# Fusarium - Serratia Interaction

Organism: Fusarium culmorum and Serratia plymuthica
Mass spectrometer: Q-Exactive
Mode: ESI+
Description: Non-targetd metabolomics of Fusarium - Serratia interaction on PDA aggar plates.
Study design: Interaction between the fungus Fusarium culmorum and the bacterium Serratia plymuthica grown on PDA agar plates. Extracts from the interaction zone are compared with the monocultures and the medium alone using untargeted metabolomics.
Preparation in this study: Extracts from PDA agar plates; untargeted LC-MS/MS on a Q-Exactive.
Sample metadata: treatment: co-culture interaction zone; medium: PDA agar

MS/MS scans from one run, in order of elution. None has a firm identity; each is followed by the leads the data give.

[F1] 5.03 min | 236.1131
[125.021; 21 | 159.065; 100 "C7H11O4+ (loss of C2H7NO2)" | 190.123; 31 | 204.085; 6]
-> Ion C9H18NO6+, likely [M+NH4]+ of C9H14O6; structure open. This scan alone may not settle the call.
Possible structures for C9H14O6 [M+NH4]+ (probability): 0.22 triacetin, CC(=O)OCC(COC(C)=O)OC(C)=O; 0.08 1,1-diacetyloxypropan-2-yl acetate, CC(=O)OC(C)C(OC(C)=O)OC(C)=O; 0.08 6-(acetyloxymethoxy)-6-oxohexanoic acid, CC(=O)OCOC(=O)CCCCC(=O)O; 0.05 3,3-diacetyloxypropyl acetate, CC(=O)OCCC(OC(C)=O)OC(C)=O; 0.57 other

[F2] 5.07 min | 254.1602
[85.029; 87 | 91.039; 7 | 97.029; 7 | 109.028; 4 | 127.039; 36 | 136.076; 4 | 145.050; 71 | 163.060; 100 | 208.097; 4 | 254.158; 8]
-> Ion C10H24NO6+, likely [M+NH4]+ of C10H20O6; structure open. Some main peaks are unassigned, so the spectrum may be mixed.

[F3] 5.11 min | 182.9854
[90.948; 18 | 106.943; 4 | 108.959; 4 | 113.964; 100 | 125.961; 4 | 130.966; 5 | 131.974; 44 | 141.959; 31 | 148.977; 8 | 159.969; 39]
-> Likely inorganic or metal-containing ion.

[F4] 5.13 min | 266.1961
[85.065; 41 "C5H9O+" | 113.060; 100 "C6H9O2+" | 131.070; 39 "C6H11O3+" | 181.098; 4 | 191.095; 3 | 203.128; 27 "C10H19O4+ (loss of C2H9NO)" | 220.098; 15 | 248.093; 6]
-> Ion C12H28NO5+, likely [M+NH4]+ of C12H24O5; structure open.

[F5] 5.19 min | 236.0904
[146.060; 100 "C9H8NO+ (loss of C3H6O3)" | 159.065; 91 "C7H11O4+ (loss of C5H3N)" | 162.056; 10 "C9H8NO2+ (loss of C3H6O2)" | 176.071; 6 "C10H10NO2+ (loss of C2H4O2)" | 190.087; 6 "C11H12NO2+ (loss of CH2O2)" | 190.123; 17 | 192.063; 15 | 218.081; 8 "C12H12NO3+ (loss of H2O)" | 236.091; 42 "precursor"]
-> Best ion formula, uncertain: C12H14NO4+. This scan alone may not settle the call.

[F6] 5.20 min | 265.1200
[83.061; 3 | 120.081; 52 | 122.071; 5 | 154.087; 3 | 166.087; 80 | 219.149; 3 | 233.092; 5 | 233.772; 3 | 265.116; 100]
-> Fragments with one fitting formula: 120.081 C8H10N+. Formula candidates: C13H17N2O4+ 0.16.

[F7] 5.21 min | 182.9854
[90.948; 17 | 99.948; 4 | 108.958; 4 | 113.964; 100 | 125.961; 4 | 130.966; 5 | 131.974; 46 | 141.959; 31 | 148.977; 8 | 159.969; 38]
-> Likely inorganic or metal-containing ion.

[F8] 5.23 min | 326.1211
[84.045; 5 "C4H6NO+" | 118.086; 19 "C5H12NO2+" | 181.097; 26 | 194.079; 23 "C8H13NNaO3+" | 209.092; 17 | 215.139; 3 | 227.053; 9 "C8H12NaO6+ (loss of C5H9NO)" | 290.100; 3 | 308.111; 3 "C13H19NNaO6+ (loss of H2O)" | 326.121; 100 "precursor"]
-> Best ion formula, uncertain: C13H21NNaO7+. This ion alone may not settle the call.

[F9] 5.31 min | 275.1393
[118.065; 6 "C8H8N+" | 132.081; 26 "C9H10N+" | 144.065; 8 "C6H10NO3+" | 144.081; 7 "C10H10N+" | 146.060; 48 "C9H8NO+" | 188.071; 100 "C11H10NO2+ (loss of C4H9NO)" | 201.102; 27 "C12H13N2O+ (loss of C3H6O2)" | 229.134; 11 "C14H17N2O+ (loss of CH2O2)" | 257.129; 7 "C15H17N2O2+ (loss of H2O)" | 275.139; 25 "precursor"]
-> Tentatively 3-(1H-indol-3-yl)-2-(2-methylpropanamido)propanoic acid, CC(C)C(=O)NC(Cc1c[nH]c2ccccc12)C(=O)O or a related isomer (C15H18N2O3, [M+H]+).

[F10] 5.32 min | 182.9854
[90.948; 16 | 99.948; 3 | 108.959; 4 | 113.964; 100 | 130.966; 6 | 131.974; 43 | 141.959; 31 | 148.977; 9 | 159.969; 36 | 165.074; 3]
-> Likely inorganic or metal-containing ion.

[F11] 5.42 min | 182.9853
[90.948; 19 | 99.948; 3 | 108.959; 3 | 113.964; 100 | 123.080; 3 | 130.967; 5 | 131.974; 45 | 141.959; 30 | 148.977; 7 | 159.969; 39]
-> Likely inorganic or metal-containing ion.

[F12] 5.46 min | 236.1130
[140.071; 8 | 159.065; 100 "C7H11O4+ (loss of C2H7NO2)" | 176.107; 11 | 185.040; 7 | 190.122; 16 | 195.113; 15 | 201.113; 7]
-> [M+NH4]+ of C9H14O6; best candidate, uncertain: triacetin, CC(=O)OCC(COC(C)=O)OC(C)=O. This scan alone may not settle the call.
Possible structures for C9H14O6 [M+NH4]+ (probability): 0.53 triacetin, CC(=O)OCC(COC(C)=O)OC(C)=O; 0.47 other

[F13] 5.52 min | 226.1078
[84.960; 7 | 112.039; 38 "C5H6NO2+" | 143.997; 4 | 162.008; 12 | 180.102; 3 "C10H14NO2+ (loss of CH2O2)" | 180.139; 2 | 208.098; 2 "C11H14NO3+ (loss of H2O)" | 226.108; 100 "precursor"]
-> Best ion formula, uncertain: C11H16NO4+. This ion alone may not settle the call.

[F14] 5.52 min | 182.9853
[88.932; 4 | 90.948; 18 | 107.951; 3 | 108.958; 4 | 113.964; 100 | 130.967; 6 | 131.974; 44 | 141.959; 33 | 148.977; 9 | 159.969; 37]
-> Likely inorganic or metal-containing ion.

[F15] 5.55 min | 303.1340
[90.055; 4 | 158.118; 37 | 195.092; 77 "C13H11N2+" | 207.092; 9 "C14H11N2+ (loss of C2H8O4)" | 225.101; 4 | 267.112; 5 "C16H15N2O2+ (loss of 2 H2O)" | 285.123; 100 "C16H17N2O3+ (loss of H2O)" | 303.134; 71 "precursor"]
-> [M+H]+ of C16H18N2O4; best candidate, uncertain: Aspergillspin B, OCC(O)C(O)CC(O)c1nccc2c1[nH]c1ccccc12.
Possible structures for C16H18N2O4 [M+H]+ (probability): 0.53 Aspergillspin B, OCC(O)C(O)CC(O)c1nccc2c1[nH]c1ccccc12; 0.47 other

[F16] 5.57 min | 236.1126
[159.066; 100 "C7H11O4+ (loss of C2H7NO2)" | 190.123; 18 | 218.080; 9]
-> Ion C9H18NO6+, likely [M+NH4]+ of C9H14O6; structure open. This scan alone may not settle the call.
Possible structures for C9H14O6 [M+NH4]+ (probability): 0.19 triacetin, CC(=O)OCC(COC(C)=O)OC(C)=O; 0.08 1,1-diacetyloxypropan-2-yl acetate, CC(=O)OC(C)C(OC(C)=O)OC(C)=O; 0.07 6-(acetyloxymethoxy)-6-oxohexanoic acid, CC(=O)OCOC(=O)CCCCC(=O)O; 0.04 3,3-diacetyloxypropyl acetate, CC(=O)OCCC(OC(C)=O)OC(C)=O; 0.62 other

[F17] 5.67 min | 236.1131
[117.055; 6 "C5H9O3+" | 134.060; 13 | 148.076; 6 | 152.071; 3 | 159.065; 100 "C7H11O4+ (loss of C2H7NO2)" | 176.071; 3 | 190.086; 3 | 190.122; 13 | 194.081; 49 | 218.081; 6]
-> Likely triacetin, CC(=O)OCC(COC(C)=O)OC(C)=O (C9H14O6, [M+NH4]+). Class: Glycerolipids.
Possible structures for C9H14O6 [M+NH4]+ (probability): 0.85 triacetin, CC(=O)OCC(COC(C)=O)OC(C)=O; 0.15 other

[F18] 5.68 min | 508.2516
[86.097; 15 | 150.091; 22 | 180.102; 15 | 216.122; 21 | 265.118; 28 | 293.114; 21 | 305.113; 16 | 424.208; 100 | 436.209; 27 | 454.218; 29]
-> Losses from the precursor: 3 H2O to 454.218. Fragments with one fitting formula: 86.097 C5H12N+.

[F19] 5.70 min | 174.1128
[86.097; 100 "C5H12N+ (loss of C3H4O3)" | 128.107; 24 "C7H14NO+ (loss of CH2O2)" | 132.102; 32 "C6H14NO2+ (loss of C2H2O)"]
-> Tentatively N-acetyl-l-leucine, CC(=O)NC(CC(C)C)C(=O)O or a related isomer (C8H15NO3, [M+H]+).
Possible structures for C8H15NO3 [M+H]+ (probability): 0.63 N-acetyl-l-leucine, CC(=O)NC(CC(C)C)C(=O)O; 0.06 N-Acetyl-allo-isoleucine, CCC(C)C(NC(C)=O)C(=O)O; 0.06 N-acetyl-d-norleucine, CCCCC(NC(C)=O)C(=O)O; 0.25 other

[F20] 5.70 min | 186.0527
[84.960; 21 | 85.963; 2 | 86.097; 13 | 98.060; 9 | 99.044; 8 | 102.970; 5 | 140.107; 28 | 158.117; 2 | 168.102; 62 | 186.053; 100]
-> Composition C9H9NNaO2+; not identified further. This ion alone may not settle the call. Some main peaks are unassigned, so the spectrum may be mixed.

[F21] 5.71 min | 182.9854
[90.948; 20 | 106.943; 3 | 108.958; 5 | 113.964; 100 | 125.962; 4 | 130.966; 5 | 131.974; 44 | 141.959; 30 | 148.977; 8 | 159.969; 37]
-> Likely inorganic or metal-containing ion.

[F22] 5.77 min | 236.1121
[159.065; 100 "C7H11O4+ (loss of C2H7NO2)" | 190.086; 3 | 190.123; 10 | 218.081; 18]
-> [M+NH4]+ of C9H14O6; best candidate, uncertain: triacetin, CC(=O)OCC(COC(C)=O)OC(C)=O.
Possible structures for C9H14O6 [M+NH4]+ (probability): 0.61 triacetin, CC(=O)OCC(COC(C)=O)OC(C)=O; 0.39 other

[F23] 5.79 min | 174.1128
[86.097; 100 "C5H12N+ (loss of C3H4O3)" | 128.107; 25 "C7H14NO+ (loss of CH2O2)" | 132.102; 30 "C6H14NO2+ (loss of C2H2O)"]
-> Tentatively N-acetyl-l-leucine, CC(=O)NC(CC(C)C)C(=O)O or a related isomer (C8H15NO3, [M+H]+).
Possible structures for C8H15NO3 [M+H]+ (probability): 0.63 N-acetyl-l-leucine, CC(=O)NC(CC(C)C)C(=O)O; 0.06 N-Acetyl-allo-isoleucine, CCC(C)C(NC(C)=O)C(=O)O; 0.06 N-acetyl-d-norleucine, CCCCC(NC(C)=O)C(=O)O; 0.25 other

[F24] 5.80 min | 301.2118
[105.070; 3 | 124.112; 5 "C8H14N+" | 142.123; 100 "C8H16NO+" | 211.086; 3 | 239.081; 5 | 283.108; 22 | 301.212; 13 "precursor"]
-> Ion C15H29N2O4+, likely [M+H]+ of C15H28N2O4; structure open.

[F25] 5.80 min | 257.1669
[105.070; 100 "C8H9+" | 121.065; 60 "C8H9O+" | 134.060; 5 "C8H8NO+" | 137.108; 20 "C8H13N2+" | 166.087; 6 | 194.081; 8 | 257.165; 77 "precursor"]
-> Ion C16H21N2O+, likely [M+H]+ of C16H20N2O; structure open.

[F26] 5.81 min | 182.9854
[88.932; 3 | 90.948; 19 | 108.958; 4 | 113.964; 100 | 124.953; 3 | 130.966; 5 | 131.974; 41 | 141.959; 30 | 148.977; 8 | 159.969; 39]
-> Likely inorganic or metal-containing ion.

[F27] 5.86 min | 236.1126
[138.079; 8 | 139.086; 6 | 159.065; 100 "C7H11O4+ (loss of C2H7NO2)" | 190.086; 4 | 190.122; 10 | 218.082; 8 | 218.129; 7]
-> Composition C9H18NO6+; not identified further. This scan alone may not settle the call.
Possible structures for C9H14O6 [M+NH4]+ (probability): 0.44 triacetin, CC(=O)OCC(COC(C)=O)OC(C)=O; 0.56 other

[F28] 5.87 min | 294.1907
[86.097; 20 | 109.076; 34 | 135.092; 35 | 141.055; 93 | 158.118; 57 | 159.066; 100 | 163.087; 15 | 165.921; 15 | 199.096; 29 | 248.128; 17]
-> Fragments with one fitting formula: 109.076 C6H9N2+, 86.097 C5H12N+.

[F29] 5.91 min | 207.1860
[137.107; 34 "C8H13N2+ (loss of C5H10)" | 161.071; 3 | 179.082; 5 | 179.118; 15 | 207.186; 100 "precursor"]
-> Best ion formula, uncertain: C13H23N2+.

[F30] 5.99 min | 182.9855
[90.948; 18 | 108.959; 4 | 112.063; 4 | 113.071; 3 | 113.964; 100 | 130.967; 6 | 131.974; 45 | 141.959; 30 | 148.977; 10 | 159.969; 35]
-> Likely inorganic or metal-containing ion.

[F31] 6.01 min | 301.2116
[124.112; 4 "C8H14N+" | 142.123; 100 "C8H16NO+" | 211.087; 5 | 239.082; 5 | 283.108; 36 | 301.212; 13 "precursor"]
-> Ion C15H29N2O4+, likely [M+H]+ of C15H28N2O4; structure open.

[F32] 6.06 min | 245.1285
[86.097; 6 "C5H12N+" | 97.076; 19 "C5H9N2+" | 103.054; 6 "C8H7+" | 107.049; 4 "C7H7O+" | 131.049; 5 "C9H7O+" | 227.085; 28 | 227.109; 1 | 227.119; 3 "C14H15N2O+ (loss of H2O)" | 245.128; 100 "precursor"]
-> Best ion formula, uncertain: C14H17N2O2+.

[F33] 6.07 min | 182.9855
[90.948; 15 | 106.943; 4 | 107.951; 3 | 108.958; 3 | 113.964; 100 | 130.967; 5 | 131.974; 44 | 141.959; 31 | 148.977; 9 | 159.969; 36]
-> Likely inorganic or metal-containing ion.

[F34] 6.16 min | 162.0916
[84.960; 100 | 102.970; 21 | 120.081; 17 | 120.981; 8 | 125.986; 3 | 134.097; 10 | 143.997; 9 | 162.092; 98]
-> Best ion formula, uncertain: C10H12NO+.
